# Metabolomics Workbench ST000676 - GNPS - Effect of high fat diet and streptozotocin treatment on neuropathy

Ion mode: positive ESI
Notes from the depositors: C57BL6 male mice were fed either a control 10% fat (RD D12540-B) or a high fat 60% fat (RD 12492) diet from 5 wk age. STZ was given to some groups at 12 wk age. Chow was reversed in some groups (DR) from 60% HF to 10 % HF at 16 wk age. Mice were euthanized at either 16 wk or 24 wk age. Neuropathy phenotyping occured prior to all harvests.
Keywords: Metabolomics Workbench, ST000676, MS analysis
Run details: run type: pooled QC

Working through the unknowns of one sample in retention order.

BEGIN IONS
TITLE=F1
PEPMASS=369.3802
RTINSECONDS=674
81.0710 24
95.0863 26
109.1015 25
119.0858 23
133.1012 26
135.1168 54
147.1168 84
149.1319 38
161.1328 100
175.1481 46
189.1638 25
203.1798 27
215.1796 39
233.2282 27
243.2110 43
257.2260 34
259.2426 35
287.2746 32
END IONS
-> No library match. No formula scored well. Fragments with one fitting formula: 161.1328 C12H17+, 149.1319 C11H17+, 147.1168 C11H15+, 135.1168 C10H15+, 133.1012 C10H13+, 119.0858 C9H11+, 109.1015 C8H13+, 95.0863 C7H11+.

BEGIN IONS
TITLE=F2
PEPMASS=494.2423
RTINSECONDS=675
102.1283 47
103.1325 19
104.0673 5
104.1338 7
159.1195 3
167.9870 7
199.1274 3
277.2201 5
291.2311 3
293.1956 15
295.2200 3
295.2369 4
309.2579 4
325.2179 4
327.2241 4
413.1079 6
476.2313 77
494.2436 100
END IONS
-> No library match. No formula scored well. Neutral losses: H2O to 476.2313. Fragments with one fitting formula: 102.1283 C6H16N+.

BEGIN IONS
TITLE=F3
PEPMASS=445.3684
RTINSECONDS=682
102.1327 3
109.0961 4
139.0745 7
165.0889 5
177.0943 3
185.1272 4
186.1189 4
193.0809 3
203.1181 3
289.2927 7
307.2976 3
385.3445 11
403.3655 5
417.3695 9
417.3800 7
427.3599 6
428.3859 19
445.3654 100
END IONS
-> Tentative composition C29H49O3+.

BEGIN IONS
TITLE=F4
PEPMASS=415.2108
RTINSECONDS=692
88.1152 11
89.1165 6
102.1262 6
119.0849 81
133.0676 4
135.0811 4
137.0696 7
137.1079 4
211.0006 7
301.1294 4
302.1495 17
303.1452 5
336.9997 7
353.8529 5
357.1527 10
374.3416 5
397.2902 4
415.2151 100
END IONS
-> Tentative composition C22H32NaO6+. This scan alone may not settle the call.
Fragment ions: 119.0849: C9H11+; 135.0811: C9H11O+; 302.1495: C16H23NaO4+•

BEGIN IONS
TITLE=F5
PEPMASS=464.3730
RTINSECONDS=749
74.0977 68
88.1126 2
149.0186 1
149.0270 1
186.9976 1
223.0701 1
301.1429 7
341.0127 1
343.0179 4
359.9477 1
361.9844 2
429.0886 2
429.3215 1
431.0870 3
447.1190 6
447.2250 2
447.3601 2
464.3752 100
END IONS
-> Tentative composition C28H50NO4+. This scan alone may not settle the call.
